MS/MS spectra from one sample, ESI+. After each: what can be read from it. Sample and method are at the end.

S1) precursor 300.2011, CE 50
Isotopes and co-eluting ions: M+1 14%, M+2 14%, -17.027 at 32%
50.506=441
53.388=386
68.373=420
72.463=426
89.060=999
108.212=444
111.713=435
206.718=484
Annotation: The ion is C12H30NO7+. A better scan would help confirm this. Some main peaks are unassigned, so the spectrum may be mixed. tR 0.3 min.

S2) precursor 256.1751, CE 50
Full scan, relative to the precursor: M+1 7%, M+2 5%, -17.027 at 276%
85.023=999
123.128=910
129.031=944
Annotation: The ion is C10H26NO6+. This ion alone may not settle the call. Some main peaks are unassigned, so the spectrum may be mixed. tR 0.3 min.

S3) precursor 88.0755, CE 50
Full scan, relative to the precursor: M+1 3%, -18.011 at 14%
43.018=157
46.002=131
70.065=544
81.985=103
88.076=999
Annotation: Likely formula C4H9NO ([M+H]+, ion C4H10NO+). Estimated probability 0.85. tR 0.3 min.
Structure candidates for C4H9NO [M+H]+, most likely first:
  3-aminobut-3-en-2-ol, C=C(N)C(C)O: 0.12
  2-(1-Aziridinyl)ethanol, OCCN1CC1: 0.05
  (1-methylaziridin-2-yl)methanol, CN1CC1CO: 0.05
  not listed: 0.78
Annotated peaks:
  m/z 43.018 C2H3O+ (loss of C2H7N)
  m/z 70.065 C4H8N+ (loss of H2O)
  m/z 88.076 C4H10NO+ precursor

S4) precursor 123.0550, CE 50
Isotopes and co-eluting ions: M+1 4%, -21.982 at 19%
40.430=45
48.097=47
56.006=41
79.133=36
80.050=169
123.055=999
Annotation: The ion is C6H7N2O+. A better scan would help confirm this. tR 0.3 min.

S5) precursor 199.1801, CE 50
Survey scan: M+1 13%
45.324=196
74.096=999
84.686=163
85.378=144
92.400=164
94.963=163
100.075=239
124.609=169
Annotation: Likely formula C11H22N2O ([M+H]+, ion C11H23N2O+). Class: Organic carbonic acids and derivatives. Estimated probability 0.85. tR 0.3 min.
Structure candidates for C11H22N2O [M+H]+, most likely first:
  3-cyclohexyl-1,1-diethylurea, CCN(CC)C(=O)NC1CCCCC1: 0.37
  not listed: 0.63
Annotated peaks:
  m/z 74.096 C4H12N+
  m/z 100.075 C5H10NO+ (loss of C6H13N)

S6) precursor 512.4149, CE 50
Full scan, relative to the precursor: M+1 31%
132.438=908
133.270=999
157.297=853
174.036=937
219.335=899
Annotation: Ion formula probably C26H58NO8+. A better scan would help confirm this. Some main peaks are unassigned, so the spectrum may be mixed. tR 0.3 min.

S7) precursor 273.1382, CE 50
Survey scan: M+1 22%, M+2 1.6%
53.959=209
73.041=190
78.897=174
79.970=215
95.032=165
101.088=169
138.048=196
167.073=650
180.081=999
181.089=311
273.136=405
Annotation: The ion is C19H17N2+. A better scan would help confirm this. Estimated probability 0.94. tR 0.3 min.
Structure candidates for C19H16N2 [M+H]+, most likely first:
  9-(2-pyridin-2-ylethyl)carbazole, c1ccc(CCn2c3ccccc3c3ccccc32)nc1: 0.22
  N,N'-diphenylbenzenecarboximidamide, c1ccc(N=C(Nc2ccccc2)c2ccccc2)cc1: 0.04
  not listed: 0.74
Annotated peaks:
  m/z 167.073 C12H9N+•
  m/z 180.081 C13H10N+ (loss of C6H7N)
  m/z 181.089 C13H11N+•
  m/z 273.136 C19H17N2+ precursor

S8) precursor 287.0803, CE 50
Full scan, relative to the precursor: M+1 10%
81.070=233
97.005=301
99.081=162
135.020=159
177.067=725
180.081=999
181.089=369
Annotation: Ion formula probably C9H21O6P2+. Estimated probability 0.70. tR 0.3 min.
Structure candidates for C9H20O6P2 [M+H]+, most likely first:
  CCC1(COP(C)(=O)OC)COP(C)(=O)OC1: 0.38
  not listed: 0.62
Annotated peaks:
  m/z 81.070 C6H9+
  m/z 97.005 CH6O3P+
  m/z 99.081 C6H11O+
  m/z 135.020 C4H8O3P+
  m/z 177.067 C7H14O3P+

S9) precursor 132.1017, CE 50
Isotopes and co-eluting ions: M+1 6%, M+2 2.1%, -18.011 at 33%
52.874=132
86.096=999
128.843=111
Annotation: Likely formula C6H13NO2 ([M+H]+, ion C6H14NO2+). Estimated probability 0.75. tR 0.3 min.
Structure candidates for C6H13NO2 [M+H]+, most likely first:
  Leucine, CC(C)CC(N)C(=O)O: 0.16
  Isoleucine, CCC(C)C(N)C(=O)O: 0.09
  not listed: 0.75
Annotated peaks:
  m/z 86.096 C5H12N+ (loss of CH2O2)

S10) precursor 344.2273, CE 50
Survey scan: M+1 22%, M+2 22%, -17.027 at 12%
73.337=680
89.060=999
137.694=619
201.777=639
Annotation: Ion formula probably C14H34NO8+. A better scan would help confirm this. Some main peaks are unassigned, so the spectrum may be mixed. tR 0.3 min.

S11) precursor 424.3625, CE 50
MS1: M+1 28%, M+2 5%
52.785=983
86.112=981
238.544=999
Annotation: Ion formula probably C22H50NO6+. A better scan would help confirm this. Some main peaks are unassigned, so the spectrum may be mixed. tR 0.3 min.

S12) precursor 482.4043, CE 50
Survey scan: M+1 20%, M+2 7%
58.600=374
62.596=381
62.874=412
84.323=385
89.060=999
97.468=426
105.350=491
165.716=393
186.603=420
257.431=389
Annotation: The ion is C25H56NO7+. A better scan would help confirm this. Some main peaks are unassigned, so the spectrum may be mixed. tR 0.3 min.

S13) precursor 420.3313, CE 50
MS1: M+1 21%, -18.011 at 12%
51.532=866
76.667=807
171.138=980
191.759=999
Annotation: Ion formula probably C22H46NO6+. A better scan would help confirm this. Some main peaks are unassigned, so the spectrum may be mixed. tR 0.3 min.

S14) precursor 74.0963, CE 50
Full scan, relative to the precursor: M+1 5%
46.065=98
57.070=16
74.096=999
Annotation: The ion is C4H12N+. Class: Organonitrogen compounds. Possibly formed in the source. Estimated probability 1.00. tR 0.3 min.
Annotated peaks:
  m/z 46.065 C2H8N+ (loss of C2H4)
  m/z 57.070 C4H9+ (loss of NH3)
  m/z 74.096 C4H12N+ precursor

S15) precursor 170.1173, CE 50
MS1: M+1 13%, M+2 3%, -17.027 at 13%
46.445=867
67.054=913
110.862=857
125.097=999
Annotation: The ion is C9H16NO2+. Estimated probability 0.97. tR 0.3 min.
Annotated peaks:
  m/z 67.054 C5H7+
  m/z 125.097 C8H13O+ (loss of CH3NO)

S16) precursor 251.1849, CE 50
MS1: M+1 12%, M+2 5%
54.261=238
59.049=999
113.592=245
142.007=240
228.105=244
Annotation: The ion is C12H27O5+. Estimated probability 0.94. tR 0.3 min.
Structure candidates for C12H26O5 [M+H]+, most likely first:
  Tetrapropylene glycol, CC(O)COC(C)COC(C)COC(C)CO: 0.37
  CC(O)COC(C)COCC(C)OCC(C)O: 0.03
  not listed: 0.60
Annotated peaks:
  m/z 59.049 C3H7O+

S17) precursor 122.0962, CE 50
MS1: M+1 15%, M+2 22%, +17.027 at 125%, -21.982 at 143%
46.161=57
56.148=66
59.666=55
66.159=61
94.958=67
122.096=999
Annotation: Ion formula probably C8H12N+. This ion alone may not settle the call. tR 0.3 min.

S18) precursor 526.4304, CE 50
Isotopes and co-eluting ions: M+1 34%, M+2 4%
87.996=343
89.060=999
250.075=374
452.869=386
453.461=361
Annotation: Ion formula probably C27H60NO8+. A better scan would help confirm this. tR 0.3 min.

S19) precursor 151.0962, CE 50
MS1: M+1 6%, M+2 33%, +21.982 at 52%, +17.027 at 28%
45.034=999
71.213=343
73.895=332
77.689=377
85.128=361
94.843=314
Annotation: The ion is C6H15O4+. A better scan would help confirm this. Some main peaks are unassigned, so the spectrum may be mixed. tR 0.3 min.

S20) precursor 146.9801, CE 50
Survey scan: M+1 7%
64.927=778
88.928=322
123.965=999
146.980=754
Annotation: Reads as inorganic or metal-containing ion. A better scan would help confirm this. Estimated probability 0.78. tR 0.3 min.

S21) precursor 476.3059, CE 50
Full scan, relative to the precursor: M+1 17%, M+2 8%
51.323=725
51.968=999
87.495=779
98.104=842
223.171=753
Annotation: Ion formula probably C20H46NO11+. A better scan would help confirm this. Some main peaks are unassigned, so the spectrum may be mixed. tR 0.3 min.

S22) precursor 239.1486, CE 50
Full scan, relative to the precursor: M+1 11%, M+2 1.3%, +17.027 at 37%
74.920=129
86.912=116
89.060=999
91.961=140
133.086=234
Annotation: Tentatively pentaethylene glycol, OCCOCCOCCOCCOCCO (C10H22O6, [M+H]+). Estimated probability 0.59. tR 0.3 min.
Structure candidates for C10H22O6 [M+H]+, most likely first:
  pentaethylene glycol, OCCOCCOCCOCCOCCO: 0.59
  not listed: 0.41
Annotated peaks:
  m/z 89.060 C4H9O2+
  m/z 133.086 C6H13O3+

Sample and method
Instrument: Thermo Orbitrap Exploris 240
Run type: pooled QC
Run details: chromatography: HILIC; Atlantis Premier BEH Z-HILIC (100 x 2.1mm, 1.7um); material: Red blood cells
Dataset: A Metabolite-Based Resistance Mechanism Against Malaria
